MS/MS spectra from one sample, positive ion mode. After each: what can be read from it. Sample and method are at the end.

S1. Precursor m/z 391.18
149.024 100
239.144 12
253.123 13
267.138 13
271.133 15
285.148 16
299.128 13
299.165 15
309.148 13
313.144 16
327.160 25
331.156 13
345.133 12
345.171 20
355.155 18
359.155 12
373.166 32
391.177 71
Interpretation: No confident formula. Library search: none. Retention time: 358 s.

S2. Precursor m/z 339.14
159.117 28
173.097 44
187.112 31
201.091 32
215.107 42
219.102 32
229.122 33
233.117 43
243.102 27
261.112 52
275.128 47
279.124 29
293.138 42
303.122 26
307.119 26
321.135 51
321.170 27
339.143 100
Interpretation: Probably not a sample metabolite as such: calcium adduct ion, CaC17H28O2Cl+. Retention time: 359 s.

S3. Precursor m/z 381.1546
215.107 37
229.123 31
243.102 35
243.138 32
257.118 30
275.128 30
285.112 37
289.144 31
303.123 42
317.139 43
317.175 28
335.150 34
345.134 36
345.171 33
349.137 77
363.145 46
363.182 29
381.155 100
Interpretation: No confident formula. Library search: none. Retention time: 361 s.

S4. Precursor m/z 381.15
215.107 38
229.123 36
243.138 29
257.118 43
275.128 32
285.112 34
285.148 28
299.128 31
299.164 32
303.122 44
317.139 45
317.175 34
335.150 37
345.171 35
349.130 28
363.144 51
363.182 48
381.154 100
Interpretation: Probably not a sample metabolite as such: calcium adduct ion, CaC14H31NO6S+. Retention time: 367 s.

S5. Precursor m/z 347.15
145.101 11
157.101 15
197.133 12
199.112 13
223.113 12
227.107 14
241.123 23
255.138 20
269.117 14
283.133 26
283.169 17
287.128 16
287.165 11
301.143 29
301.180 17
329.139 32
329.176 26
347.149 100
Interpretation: Fragments with one fitting formula: 145.101 C11H13+. No confident formula. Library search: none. Retention time: 368 s.

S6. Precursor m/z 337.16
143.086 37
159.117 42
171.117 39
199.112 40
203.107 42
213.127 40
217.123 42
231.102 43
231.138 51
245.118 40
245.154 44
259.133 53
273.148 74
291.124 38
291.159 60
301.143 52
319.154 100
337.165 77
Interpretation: Probably not a sample metabolite as such: calcium adduct ion, CaC13H31NO4S+. Retention time: 372 s.

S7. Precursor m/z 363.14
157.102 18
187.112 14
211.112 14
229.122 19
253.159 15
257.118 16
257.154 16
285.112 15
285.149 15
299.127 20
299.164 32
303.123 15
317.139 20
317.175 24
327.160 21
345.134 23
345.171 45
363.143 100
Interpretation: No confident formula. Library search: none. Retention time: 375 s.

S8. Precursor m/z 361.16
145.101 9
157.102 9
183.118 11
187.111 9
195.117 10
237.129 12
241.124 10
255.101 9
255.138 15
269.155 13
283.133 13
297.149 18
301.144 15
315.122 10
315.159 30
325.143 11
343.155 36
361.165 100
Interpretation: Probably not a sample metabolite as such: calcium adduct ion, CaC15H31NO4S+. Retention time: 375 s.

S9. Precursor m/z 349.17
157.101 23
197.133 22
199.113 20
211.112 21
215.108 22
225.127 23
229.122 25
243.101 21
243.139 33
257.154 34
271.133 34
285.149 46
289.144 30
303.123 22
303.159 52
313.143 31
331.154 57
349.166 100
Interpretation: No confident formula. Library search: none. Retention time: 377 s.

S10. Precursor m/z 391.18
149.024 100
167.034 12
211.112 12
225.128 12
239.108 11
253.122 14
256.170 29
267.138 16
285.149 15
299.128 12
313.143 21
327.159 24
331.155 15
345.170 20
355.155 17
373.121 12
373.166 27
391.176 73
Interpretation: No confident formula. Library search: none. Retention time: 380 s.

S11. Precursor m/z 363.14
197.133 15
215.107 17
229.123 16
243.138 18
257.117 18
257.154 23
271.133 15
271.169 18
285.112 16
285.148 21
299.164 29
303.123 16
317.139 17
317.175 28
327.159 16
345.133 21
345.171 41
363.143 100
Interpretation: No confident formula. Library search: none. Retention time: 399 s.

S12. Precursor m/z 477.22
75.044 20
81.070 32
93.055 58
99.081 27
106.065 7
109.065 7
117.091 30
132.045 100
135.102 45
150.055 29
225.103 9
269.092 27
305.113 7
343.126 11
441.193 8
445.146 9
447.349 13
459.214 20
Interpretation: Fragments with one fitting formula: 135.102 C6H15O3+, 117.091 C6H13O2+, 99.081 C6H11O+, 93.055 C3H9O3+, 81.070 C6H9+. No confident formula. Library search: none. Retention time: 399 s.

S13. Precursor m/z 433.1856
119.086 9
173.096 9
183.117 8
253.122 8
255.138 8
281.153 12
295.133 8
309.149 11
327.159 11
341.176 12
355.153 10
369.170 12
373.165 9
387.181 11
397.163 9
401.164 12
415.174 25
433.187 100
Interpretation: Fragments with one fitting formula: 119.086 C9H11+. No confident formula. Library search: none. Retention time: 406 s.

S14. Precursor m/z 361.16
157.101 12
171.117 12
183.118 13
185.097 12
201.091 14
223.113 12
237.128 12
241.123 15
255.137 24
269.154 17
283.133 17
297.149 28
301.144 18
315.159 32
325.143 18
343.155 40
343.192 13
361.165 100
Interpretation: Probably not a sample metabolite as such: calcium adduct ion, CaC15H31NO4S+. Retention time: 410 s.

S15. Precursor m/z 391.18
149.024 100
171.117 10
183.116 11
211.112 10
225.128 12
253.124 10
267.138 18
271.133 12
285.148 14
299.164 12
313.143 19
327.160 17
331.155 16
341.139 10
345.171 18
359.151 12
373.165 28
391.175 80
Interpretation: Fragments with one fitting formula: 171.117 C13H15+. No confident formula. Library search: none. Retention time: 413 s.

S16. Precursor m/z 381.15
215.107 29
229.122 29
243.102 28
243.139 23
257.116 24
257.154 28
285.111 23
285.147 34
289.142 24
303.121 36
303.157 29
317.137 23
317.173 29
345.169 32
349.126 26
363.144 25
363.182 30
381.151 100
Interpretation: Probably not a sample metabolite as such: calcium adduct ion, CaC14H31NO6S+. Retention time: 413 s.

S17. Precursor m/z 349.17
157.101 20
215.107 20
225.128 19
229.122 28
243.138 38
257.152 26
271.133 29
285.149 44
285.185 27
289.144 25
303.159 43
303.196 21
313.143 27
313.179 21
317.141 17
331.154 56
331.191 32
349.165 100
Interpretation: Probably not a sample metabolite as such: calcium adduct ion, CaC15H32NO3Cl+. Retention time: 418 s.

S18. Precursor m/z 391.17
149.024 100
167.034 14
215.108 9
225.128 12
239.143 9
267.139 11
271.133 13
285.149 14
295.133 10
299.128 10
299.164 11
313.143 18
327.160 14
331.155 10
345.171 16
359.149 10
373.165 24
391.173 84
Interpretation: No confident formula. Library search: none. Retention time: 419 s.

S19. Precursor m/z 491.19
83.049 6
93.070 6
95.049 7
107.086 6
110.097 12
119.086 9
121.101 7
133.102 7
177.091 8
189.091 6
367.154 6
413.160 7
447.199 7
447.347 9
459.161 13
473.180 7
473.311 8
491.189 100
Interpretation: Fragments with one fitting formula: 133.102 C10H13+, 121.101 C9H13+, 119.086 C9H11+, 110.097 C7H12N+, 95.049 C6H7O+. No confident formula. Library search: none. Retention time: 421 s.

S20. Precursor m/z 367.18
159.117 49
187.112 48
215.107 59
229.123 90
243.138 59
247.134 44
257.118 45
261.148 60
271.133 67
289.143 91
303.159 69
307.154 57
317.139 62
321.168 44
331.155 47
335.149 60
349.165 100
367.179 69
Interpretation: Probably not a sample metabolite as such: calcium adduct ion, CaC18H31O5+. Retention time: 426 s.

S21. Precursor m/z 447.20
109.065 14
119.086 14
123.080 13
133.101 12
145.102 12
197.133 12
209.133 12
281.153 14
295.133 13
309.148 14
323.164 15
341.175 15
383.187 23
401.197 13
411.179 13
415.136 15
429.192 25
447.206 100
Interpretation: Fragments with one fitting formula: 145.102 C11H13+, 133.101 C10H13+, 123.080 C8H11O+, 119.086 C9H11+, 109.065 C7H9O+. No confident formula. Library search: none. Retention time: 434 s.

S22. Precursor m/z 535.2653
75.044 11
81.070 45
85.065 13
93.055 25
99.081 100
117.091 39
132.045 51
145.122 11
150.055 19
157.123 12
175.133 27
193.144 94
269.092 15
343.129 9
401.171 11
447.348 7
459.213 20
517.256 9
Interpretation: Fragments with one fitting formula: 117.091 C6H13O2+, 99.081 C6H11O+, 93.055 C3H9O3+, 85.065 C5H9O+, 81.070 C6H9+. No confident formula. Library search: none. Retention time: 439 s.

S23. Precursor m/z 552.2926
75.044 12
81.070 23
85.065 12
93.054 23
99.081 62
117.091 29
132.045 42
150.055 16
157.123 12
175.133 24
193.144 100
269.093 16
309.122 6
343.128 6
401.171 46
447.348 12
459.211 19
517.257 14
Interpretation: Fragments with one fitting formula: 117.091 C6H13O2+, 99.081 C6H11O+, 93.054 C3H9O3+, 81.070 C6H9+, 75.044 C3H7O2+. No confident formula. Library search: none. Retention time: 440 s.

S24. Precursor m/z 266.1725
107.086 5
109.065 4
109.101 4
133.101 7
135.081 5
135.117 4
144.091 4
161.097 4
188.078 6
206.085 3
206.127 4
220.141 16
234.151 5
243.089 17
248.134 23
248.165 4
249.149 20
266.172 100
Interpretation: Fragments with one fitting formula: 109.101 C8H13+. No confident formula. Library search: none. Retention time: 441 s.

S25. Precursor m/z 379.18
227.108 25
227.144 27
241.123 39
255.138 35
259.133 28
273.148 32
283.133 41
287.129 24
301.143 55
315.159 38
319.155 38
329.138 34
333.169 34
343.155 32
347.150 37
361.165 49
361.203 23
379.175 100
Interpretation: Probably not a sample metabolite as such: calcium adduct ion, CaC16H34NO4Cl+. Retention time: 443 s.

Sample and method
Source given for the study: environmental samples
MS platform: Q Exactive
Material: seawater dissolved organic matter
Extract: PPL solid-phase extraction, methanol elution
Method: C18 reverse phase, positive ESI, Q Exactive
Latitude and longitude as deposited: 34.85 N, 121.43 W
Study: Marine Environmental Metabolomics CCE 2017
